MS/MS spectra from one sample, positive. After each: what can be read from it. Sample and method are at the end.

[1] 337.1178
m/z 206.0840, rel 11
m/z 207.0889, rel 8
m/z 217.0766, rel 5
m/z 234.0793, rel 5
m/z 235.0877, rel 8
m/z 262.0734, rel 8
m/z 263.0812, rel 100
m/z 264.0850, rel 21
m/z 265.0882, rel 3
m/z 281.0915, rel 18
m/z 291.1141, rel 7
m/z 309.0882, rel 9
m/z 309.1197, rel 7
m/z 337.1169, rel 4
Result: Likely metal adduct ion. (p = 0.51). Elutes at 5.7 min.

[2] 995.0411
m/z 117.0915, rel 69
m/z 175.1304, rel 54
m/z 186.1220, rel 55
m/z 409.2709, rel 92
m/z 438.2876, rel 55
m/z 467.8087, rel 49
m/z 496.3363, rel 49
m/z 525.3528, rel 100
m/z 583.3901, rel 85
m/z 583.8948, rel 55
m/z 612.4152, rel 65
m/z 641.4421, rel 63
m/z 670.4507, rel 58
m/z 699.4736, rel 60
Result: Low-mass fragments fit 117.0915 C6H13O2+. No confident formula. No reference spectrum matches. Elutes at 11.5 min.

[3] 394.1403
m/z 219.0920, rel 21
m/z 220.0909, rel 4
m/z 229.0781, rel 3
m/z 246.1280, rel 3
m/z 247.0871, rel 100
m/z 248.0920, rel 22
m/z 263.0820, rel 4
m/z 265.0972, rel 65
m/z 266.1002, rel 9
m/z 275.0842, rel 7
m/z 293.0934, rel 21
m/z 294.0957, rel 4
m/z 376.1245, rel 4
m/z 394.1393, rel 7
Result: Ion C21H20N3O5+, likely [M+H]+ of C21H19N3O5; structure open. (p = 0.77). Elutes at 5.6 min.
Assigned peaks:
m/z 219.0920 C15H11N2+
m/z 247.0871 C16H11N2O+
m/z 265.0972 C16H13N2O2+
m/z 394.1393 C21H20N3O5+ precursor

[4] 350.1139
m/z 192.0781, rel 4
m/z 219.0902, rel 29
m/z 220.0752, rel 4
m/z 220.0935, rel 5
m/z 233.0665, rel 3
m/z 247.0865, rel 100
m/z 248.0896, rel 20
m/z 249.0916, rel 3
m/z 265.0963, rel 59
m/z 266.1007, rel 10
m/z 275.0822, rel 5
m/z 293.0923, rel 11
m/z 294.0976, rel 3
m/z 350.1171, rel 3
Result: Ion C19H16N3O4+, likely [M+H]+ of C19H15N3O4; structure open. (p = 0.73). Elutes at 5.7 min.
Assigned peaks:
m/z 247.0865 C16H11N2O+
m/z 265.0963 C16H13N2O2+ (C3H3NO2 lost)
m/z 275.0822 C17H11N2O2+ (C2H5NO2 lost)
m/z 293.0923 C17H13N2O3+ (C2H3NO lost)
m/z 350.1171 C19H16N3O4+ precursor

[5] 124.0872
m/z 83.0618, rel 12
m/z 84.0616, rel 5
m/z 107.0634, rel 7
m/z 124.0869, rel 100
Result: Ion formula C6H10N3+; adduct and structure open. This scan alone may not settle the call. Elutes at 13.2 min.

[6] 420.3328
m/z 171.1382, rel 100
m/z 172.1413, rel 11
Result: Likely Triethylene glycol bis(2-ethylhexanoate), CCCCC(CC)C(=O)OCCOCCOCCOC(=O)C(CC)CCCC (C22H42O6, [M+NH4]+). (p = 0.77). Elutes at 8.7 min.
Structure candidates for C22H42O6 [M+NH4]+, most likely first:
Triethylene glycol bis(2-ethylhexanoate), CCCCC(CC)C(=O)OCCOCCOCCOC(=O)C(CC)CCCC 0.77
something else 0.23
Assigned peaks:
m/z 171.1382 C10H19O2+ from *CCOC(=O)C(CC)CCCC

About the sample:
Source given for the study: food metagenome
Mass spectrometer: maXis
Preparation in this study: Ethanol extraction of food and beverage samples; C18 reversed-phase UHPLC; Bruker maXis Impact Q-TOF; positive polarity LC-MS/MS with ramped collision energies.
Material: food and beverage
Extract: ethanol
Method: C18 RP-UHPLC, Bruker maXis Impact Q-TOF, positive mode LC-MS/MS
Title: Global Foodomics dataset 3500
MassIVE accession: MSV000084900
